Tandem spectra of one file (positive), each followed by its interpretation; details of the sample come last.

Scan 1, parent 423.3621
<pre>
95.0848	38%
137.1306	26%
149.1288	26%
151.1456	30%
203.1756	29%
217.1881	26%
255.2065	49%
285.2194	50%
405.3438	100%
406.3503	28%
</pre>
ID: Ranked ion formulas (unconfirmed): C25H47N2O3+, score 0.09. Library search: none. RT 869 s.

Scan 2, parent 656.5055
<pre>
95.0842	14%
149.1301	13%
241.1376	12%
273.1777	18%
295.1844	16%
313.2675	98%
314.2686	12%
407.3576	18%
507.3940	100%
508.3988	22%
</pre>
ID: Composition C37H70NO8+; not identified further. This scan alone may not settle the call. Some main peaks are unassigned, so the spectrum may be mixed. RT 875 s.

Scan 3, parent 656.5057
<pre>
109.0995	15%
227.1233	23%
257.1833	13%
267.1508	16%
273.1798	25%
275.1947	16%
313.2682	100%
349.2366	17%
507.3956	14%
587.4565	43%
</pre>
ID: Tentative composition C37H70NO8+. This scan alone may not settle the call. Some main peaks are unassigned, so the spectrum may be mixed. RT 858 s.

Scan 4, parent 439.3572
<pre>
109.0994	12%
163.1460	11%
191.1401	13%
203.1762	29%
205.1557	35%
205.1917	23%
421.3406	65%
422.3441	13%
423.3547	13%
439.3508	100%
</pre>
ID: Tentative composition C30H47O2+. May be an in-source fragment. RT 833 s.

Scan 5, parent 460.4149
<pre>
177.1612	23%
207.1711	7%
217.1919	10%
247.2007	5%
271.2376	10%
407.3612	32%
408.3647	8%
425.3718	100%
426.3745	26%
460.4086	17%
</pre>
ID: Composition C30H54NO2+; not identified further. This ion alone may not settle the call. RT 829 s.

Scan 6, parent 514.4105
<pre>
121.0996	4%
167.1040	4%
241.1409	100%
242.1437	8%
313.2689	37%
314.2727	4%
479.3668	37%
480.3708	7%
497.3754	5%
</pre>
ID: Tentative composition C29H56NO6+. RT 832 s.
Assigned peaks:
- 241.1409: C13H21O4+
- 479.3668: C29H51O5+ (loss of H2O + NH3)

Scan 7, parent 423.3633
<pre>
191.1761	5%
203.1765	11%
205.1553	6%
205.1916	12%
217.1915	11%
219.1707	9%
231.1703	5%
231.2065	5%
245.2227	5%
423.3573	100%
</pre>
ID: Tentative composition C30H47O+. This scan alone may not settle the call. RT 838 s.

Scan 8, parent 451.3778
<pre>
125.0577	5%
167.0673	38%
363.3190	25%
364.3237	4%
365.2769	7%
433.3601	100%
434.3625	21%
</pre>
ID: Tentative composition C28H51O4+. This scan alone may not settle the call. Some main peaks are unassigned, so the spectrum may be mixed. RT 869 s.

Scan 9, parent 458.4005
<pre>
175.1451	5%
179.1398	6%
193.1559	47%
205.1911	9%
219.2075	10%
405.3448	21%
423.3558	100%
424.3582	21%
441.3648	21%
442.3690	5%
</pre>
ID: Tentative composition C30H52NO2+. This scan alone may not settle the call. Some main peaks are unassigned, so the spectrum may be mixed. RT 860 s.

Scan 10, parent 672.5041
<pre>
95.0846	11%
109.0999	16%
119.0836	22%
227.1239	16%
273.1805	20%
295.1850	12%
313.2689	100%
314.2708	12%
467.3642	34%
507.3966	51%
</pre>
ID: Tentative composition C37H70NO9+. Some main peaks are unassigned, so the spectrum may be mixed. RT 831 s.

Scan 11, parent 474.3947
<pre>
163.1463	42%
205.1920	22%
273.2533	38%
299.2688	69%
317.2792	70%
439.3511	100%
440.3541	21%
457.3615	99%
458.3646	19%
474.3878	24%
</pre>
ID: Composition C30H52NO3+; not identified further. This ion alone may not settle the call. RT 832 s.

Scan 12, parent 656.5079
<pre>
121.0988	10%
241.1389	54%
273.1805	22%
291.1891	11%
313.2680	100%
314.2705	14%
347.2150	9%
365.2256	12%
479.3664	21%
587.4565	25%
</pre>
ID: Tentative composition C37H70NO8+. This scan alone may not settle the call. Some main peaks are unassigned, so the spectrum may be mixed. RT 841 s.

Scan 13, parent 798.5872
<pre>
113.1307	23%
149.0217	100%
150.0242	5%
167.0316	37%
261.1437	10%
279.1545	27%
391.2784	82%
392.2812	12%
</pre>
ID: Ion C48H80NO8+, likely [2M+NH4]+ of C24H38O4; structure open. Class: Benzene and substituted derivatives. This ion alone may not settle the call. RT 860 s.
Assigned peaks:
- 113.1307: C8H17+
- 149.0217: C8H5O3+
- 167.0316: C8H7O4+

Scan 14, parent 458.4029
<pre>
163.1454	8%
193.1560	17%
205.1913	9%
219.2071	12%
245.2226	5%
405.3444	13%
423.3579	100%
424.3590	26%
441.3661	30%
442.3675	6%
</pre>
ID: Ion C30H52NO2+, likely [M+NH4]+ of C30H48O2; structure open. This scan alone may not settle the call. RT 873 s.
Assigned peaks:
- 193.1560: C13H21O+
- 423.3579: C30H47O+ (loss of H2O + NH3)

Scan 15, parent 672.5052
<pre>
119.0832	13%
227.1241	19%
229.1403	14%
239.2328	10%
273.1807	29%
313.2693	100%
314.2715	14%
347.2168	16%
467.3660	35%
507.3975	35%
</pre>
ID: Ion C37H70NO9+, likely [M+NH4]+ of C37H66O9; structure open. RT 834 s.
Assigned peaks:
- 229.1403: C12H21O4+
- 313.2693: C19H37O3+
- 347.2168: C21H31O4+
- 507.3975: C31H55O5+

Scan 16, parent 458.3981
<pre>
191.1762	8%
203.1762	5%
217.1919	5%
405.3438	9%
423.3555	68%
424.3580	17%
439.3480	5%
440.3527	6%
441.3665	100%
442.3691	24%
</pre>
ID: Composition C30H52NO2+; not identified further. This scan alone may not settle the call. RT 835 s.

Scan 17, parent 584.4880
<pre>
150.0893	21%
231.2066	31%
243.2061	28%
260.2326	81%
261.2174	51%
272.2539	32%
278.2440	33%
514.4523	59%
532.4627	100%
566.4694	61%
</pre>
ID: Ion C34H66NO6+, likely [M+H]+ of C34H65NO6; structure open. RT 855 s.
Assigned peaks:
- 150.0893: C9H12NO+
- 278.2440: C18H32NO+

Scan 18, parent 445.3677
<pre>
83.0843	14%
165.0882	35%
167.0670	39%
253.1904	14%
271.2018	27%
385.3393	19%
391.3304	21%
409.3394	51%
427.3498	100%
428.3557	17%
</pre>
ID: Small ions: 83.0843 C6H11+. Ranked ion formulas (unconfirmed): C24H49N2O5+, score 0.09. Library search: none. RT 839 s.

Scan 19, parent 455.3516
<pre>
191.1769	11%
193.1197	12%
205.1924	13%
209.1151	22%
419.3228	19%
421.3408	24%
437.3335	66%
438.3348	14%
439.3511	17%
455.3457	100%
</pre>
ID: Composition C30H47O3+; not identified further. This scan alone may not settle the call. RT 847 s.

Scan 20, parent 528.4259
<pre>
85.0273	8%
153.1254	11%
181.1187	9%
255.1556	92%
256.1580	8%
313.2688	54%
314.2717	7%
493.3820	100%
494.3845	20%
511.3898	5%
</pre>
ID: Tentative composition C30H58NO6+. RT 842 s.
Assigned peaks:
- 85.0273: C4H5O2+
- 153.1254: C10H17O+
- 255.1556: C14H23O4+
- 493.3820: C30H53O5+ (loss of H2O + NH3)

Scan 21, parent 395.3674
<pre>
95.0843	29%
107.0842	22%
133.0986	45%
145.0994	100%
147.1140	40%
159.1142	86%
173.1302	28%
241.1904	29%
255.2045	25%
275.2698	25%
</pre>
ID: Ranked ion formulas (unconfirmed): C24H47N2O2+, score 0.11. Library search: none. RT 871 s.

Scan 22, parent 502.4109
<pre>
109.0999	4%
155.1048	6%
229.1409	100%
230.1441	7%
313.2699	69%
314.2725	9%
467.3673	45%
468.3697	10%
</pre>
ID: Tentative composition C28H56NO6+. RT 834 s.
Assigned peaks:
- 109.0999: C8H13+
- 155.1048: C9H15O2+
- 229.1409: C12H21O4+
- 313.2699: C19H37O3+
- 467.3673: C28H51O5+ (loss of H2O + NH3)

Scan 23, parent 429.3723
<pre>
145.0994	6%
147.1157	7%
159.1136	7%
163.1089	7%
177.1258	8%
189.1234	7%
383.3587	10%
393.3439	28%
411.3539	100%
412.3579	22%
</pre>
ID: Ranked ion formulas (unconfirmed): C24H49N2O4+, score 0.10. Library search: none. RT 871 s.

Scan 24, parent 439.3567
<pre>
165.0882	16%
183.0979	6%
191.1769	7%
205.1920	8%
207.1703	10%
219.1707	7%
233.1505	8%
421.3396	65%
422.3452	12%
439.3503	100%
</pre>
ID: Ranked ion formulas (unconfirmed): C25H47N2O4+, score 0.12. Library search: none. RT 856 s.

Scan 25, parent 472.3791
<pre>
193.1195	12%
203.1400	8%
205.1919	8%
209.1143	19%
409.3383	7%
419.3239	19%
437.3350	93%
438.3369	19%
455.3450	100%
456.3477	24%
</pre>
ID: Composition C30H50NO3+; not identified further. This scan alone may not settle the call. RT 843 s.

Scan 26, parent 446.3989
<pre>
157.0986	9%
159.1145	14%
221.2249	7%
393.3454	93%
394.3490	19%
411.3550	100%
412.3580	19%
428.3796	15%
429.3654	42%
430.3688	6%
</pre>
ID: Composition C29H52NO2+; not identified further. This ion alone may not settle the call. Some main peaks are unassigned, so the spectrum may be mixed. RT 846 s.

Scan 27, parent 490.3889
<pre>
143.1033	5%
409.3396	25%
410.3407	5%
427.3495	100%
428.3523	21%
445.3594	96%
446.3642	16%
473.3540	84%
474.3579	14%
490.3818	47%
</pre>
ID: Tentative composition C30H52NO4+. RT 866 s.

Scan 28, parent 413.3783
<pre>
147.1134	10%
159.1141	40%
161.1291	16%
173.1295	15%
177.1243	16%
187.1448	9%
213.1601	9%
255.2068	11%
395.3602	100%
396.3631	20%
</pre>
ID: Ranked ion formulas (unconfirmed): C24H49N2O3+, score 0.12. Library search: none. RT 874 s.

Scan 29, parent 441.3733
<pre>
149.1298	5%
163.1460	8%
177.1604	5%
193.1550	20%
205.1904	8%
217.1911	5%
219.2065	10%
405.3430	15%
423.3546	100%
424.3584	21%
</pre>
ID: Ranked ion formulas (unconfirmed): C25H49N2O4+, score 0.08. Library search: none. RT 874 s.

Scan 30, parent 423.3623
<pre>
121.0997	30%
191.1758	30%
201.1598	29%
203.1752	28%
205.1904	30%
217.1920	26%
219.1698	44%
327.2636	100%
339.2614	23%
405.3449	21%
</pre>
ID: Ranked ion formulas (unconfirmed): C25H47N2O3+, score 0.10. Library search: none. RT 854 s.

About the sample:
Source: Euphorbia cyparissias
Acquired on: Maxis II q-TOF
Preparation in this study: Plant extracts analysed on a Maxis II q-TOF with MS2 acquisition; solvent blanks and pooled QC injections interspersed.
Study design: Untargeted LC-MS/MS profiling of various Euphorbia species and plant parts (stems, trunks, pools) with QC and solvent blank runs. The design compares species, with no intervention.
Dataset: Various plant parts
Keywords: Euphorbia, LC-MS
